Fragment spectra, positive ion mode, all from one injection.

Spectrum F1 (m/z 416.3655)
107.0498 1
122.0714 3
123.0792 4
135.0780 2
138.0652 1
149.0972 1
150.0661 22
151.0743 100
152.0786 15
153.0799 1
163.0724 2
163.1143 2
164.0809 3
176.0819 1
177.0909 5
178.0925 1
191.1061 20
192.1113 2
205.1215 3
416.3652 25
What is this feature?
Formula candidates: C24H51NO2P+ (67% of fragment height). tR 650 s.

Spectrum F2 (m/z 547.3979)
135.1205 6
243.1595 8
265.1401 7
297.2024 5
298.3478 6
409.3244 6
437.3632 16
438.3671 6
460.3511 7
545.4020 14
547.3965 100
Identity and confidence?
Ion formula C31H56NaO6+; adduct and structure open. A better scan would help confirm this. tR 653 s.

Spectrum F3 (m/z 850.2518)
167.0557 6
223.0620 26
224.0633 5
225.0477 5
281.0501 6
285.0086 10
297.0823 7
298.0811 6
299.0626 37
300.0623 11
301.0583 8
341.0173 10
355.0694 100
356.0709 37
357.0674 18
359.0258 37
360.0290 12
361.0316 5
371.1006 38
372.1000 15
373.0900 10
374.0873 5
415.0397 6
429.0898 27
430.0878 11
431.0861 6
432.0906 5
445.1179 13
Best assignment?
Reads as siloxane background ion. Confidence 0.95. tR 657 s.

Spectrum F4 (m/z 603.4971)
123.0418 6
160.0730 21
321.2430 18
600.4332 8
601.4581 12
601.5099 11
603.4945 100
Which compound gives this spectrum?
Best ion formula, uncertain: C38H67O5+. A better scan would help confirm this. tR 660 s.

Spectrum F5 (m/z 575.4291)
127.1110 9 C8H15O+
271.1898 12 C15H27O4+
272.1895 3
293.1736 6 C17H25O4+
299.2129 3
327.2537 4
353.2661 5 C21H37O4+
409.3316 7
437.3636 5
459.3397 3 C27H48NaO4+
465.3979 14
466.3935 6
487.3769 5 C31H51O4+ (C2H9NaO2 lost)
573.3938 3
575.4277 100 precursor
What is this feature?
Ion formula C33H60NaO6+; adduct and structure open. Class: Glycerolipids. Confidence 0.98. tR 678 s.

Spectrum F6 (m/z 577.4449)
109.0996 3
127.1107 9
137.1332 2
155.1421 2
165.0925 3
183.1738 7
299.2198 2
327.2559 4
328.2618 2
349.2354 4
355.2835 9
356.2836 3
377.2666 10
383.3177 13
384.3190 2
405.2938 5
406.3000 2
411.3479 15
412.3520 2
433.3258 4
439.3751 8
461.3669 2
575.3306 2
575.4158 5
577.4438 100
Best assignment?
Small ions: 155.1421 C10H19O+, 109.0996 C8H13+. tR 701 s.

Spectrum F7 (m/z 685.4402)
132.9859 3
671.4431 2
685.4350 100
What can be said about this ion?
Best ion formula, uncertain: C42H63NaO4P+. Another ion of the same compound would help confirm this. tR 703 s.

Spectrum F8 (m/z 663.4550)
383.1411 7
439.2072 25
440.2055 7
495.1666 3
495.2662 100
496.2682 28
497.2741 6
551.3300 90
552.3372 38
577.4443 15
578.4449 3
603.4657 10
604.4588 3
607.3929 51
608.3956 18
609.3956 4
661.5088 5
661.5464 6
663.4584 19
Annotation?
Ion formula C42H64O4P+; adduct and structure open. A better scan would help confirm this. tR 708 s.

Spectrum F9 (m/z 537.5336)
254.2485 1
281.2950 16
282.2787 100 C18H36NO+
283.2820 20
284.2852 2
299.3055 27
300.3071 5
310.3141 2
537.5355 4 precursor
Which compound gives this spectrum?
[M+H]+ of C34H68N2O2; a weak lead is N-[2-(hexadecanoylamino)ethyl]hexadecanamide, CCCCCCCCCCCCCCCC(=O)NCCNC(=O)CCCCCCCCCCCCCCC or something close to it. A better scan would help confirm this. Confidence 0.63. tR 718 s.
Ranked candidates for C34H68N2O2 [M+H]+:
N-[2-(hexadecanoylamino)ethyl]hexadecanamide, CCCCCCCCCCCCCCCC(=O)NCCNC(=O)CCCCCCCCCCCCCCC: 63%
not listed: 37%

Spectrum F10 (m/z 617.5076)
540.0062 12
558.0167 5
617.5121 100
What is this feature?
Reads as inorganic or metal-containing ion. A better scan would help confirm this. Confidence 0.78. tR 753 s.

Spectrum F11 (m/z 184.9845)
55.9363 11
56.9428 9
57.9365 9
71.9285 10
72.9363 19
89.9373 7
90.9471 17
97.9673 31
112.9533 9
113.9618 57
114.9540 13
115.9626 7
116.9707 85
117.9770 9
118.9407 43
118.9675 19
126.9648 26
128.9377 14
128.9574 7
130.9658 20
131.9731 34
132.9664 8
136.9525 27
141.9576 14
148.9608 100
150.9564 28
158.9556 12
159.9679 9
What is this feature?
Reads as inorganic or metal-containing ion. Confidence 0.80. tR 796 s.

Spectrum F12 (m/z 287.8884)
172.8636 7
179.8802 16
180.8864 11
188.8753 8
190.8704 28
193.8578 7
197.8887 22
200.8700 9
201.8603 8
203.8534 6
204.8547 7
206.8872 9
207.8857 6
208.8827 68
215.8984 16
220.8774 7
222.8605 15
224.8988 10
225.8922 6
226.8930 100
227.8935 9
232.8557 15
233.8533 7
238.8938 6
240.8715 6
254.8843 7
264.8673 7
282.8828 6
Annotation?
Reads as inorganic or metal-containing ion. Confidence 0.80. tR 799 s.

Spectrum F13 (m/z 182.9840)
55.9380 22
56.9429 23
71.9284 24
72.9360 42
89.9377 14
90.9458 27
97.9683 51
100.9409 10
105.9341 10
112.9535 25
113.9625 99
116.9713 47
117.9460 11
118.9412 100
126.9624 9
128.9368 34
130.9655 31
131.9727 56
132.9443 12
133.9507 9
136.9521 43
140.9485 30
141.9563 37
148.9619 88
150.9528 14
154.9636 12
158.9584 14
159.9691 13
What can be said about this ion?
Reads as inorganic or metal-containing ion. Confidence 0.80. tR 801 s.

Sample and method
Source given for the study: food metagenome
Mass spectrometer: maXis
Sample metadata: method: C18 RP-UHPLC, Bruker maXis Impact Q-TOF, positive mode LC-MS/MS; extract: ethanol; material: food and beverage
Title: Global Foodomics dataset 3500
